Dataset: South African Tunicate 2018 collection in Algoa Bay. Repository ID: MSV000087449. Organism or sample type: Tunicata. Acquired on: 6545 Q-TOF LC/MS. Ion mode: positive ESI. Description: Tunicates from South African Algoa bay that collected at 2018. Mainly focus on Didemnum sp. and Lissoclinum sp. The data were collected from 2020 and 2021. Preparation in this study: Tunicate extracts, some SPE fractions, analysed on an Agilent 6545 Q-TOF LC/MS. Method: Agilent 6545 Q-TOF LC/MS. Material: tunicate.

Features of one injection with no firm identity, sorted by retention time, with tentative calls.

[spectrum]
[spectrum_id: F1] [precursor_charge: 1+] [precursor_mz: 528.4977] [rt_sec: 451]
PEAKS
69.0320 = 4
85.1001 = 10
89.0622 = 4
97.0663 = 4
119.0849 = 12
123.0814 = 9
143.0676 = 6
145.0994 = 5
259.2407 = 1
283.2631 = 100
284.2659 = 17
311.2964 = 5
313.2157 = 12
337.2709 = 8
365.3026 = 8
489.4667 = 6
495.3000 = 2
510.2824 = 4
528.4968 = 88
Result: Ion formula C32H66NO4+; adduct and structure open. Class: Fatty Acyls. A better scan would help confirm this. (p = 0.91).
Annotated peaks: m/z 85.1001 C6H13+ | m/z 119.0849 C9H11+ | m/z 283.2631 C18H35O2+ | m/z 528.4968 C32H66NO4+ (precursor)

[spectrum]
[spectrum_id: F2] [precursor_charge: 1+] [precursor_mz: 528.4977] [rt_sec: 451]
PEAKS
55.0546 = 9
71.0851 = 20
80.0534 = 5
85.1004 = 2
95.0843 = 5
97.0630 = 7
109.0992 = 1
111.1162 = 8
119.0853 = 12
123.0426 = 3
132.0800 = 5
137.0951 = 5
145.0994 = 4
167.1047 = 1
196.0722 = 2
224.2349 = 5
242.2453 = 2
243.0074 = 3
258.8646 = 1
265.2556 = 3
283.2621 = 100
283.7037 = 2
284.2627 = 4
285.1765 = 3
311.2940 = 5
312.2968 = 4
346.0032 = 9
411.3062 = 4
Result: C32H66NO4+; most likely C32H62O4 as [M+NH4]+. No structure assigned. Class: Fatty Acyls. (p = 0.74).
Annotated peaks: m/z 55.0546 C4H7+ | m/z 71.0851 C5H11+ | m/z 95.0843 C7H11+ | m/z 111.1162 C8H15+ | m/z 119.0853 C9H11+ | m/z 137.0951 C9H13O+ | m/z 283.2621 C18H35O2+ | m/z 311.2940 C20H39O2+
Chance of each structure for C32H62O4 [M+NH4]+: 2-tetradecanoyloxybutyl tetradecanoate, CCCCCCCCCCCCCC(=O)OCC(CC)OC(=O)CCCCCCCCCCCCC: 20% | diundecan-6-yl decanedioate, CCCCCC(CCCCC)OC(=O)CCCCCCCCC(=O)OC(CCCCC)CCCCC: 6% | (2-methyl-3-tetradecanoyloxypropyl) tetradecanoate, CCCCCCCCCCCCCC(=O)OCC(C)COC(=O)CCCCCCCCCCCCC: 5% | 4-tetradecanoyloxybutyl tetradecanoate, CCCCCCCCCCCCCC(=O)OCCCCOC(=O)CCCCCCCCCCCCC: 3% | other: 66%

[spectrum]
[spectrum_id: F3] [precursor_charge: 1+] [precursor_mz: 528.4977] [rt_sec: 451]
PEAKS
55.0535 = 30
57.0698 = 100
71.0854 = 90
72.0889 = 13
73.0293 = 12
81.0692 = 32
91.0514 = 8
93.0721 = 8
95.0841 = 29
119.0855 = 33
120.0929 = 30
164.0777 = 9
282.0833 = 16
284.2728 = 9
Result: C32H66NO4+; most likely C32H62O4 as [M+NH4]+. No structure assigned. A better scan would help confirm this. (p = 0.74).
Annotated peaks: m/z 55.0535 C4H7+ | m/z 57.0698 C4H9+ | m/z 71.0854 C5H11+ | m/z 81.0692 C6H9+ | m/z 119.0855 C9H11+ | m/z 120.0929 C9H12+•
Chance of each structure for C32H62O4 [M+NH4]+: 5-dodecanoyloxyoctan-4-yl dodecanoate, CCCCCCCCCCCC(=O)OC(CCC)C(CCC)OC(=O)CCCCCCCCCCC: 10% | 4-tetradecanoyloxybutyl tetradecanoate, CCCCCCCCCCCCCC(=O)OCCCCOC(=O)CCCCCCCCCCCCC: 8% | diundecan-6-yl decanedioate, CCCCCC(CCCCC)OC(=O)CCCCCCCCC(=O)OC(CCCCC)CCCCC: 5% | ethyl 12-dodecanoyloxyoctadecanoate, CCCCCCCCCCCC(=O)OC(CCCCCC)CCCCCCCCCCC(=O)OCC: 4% | 3-tetradecanoyloxybutan-2-yl tetradecanoate, CCCCCCCCCCCCCC(=O)OC(C)C(C)OC(=O)CCCCCCCCCCCCC: 3% | other: 70%
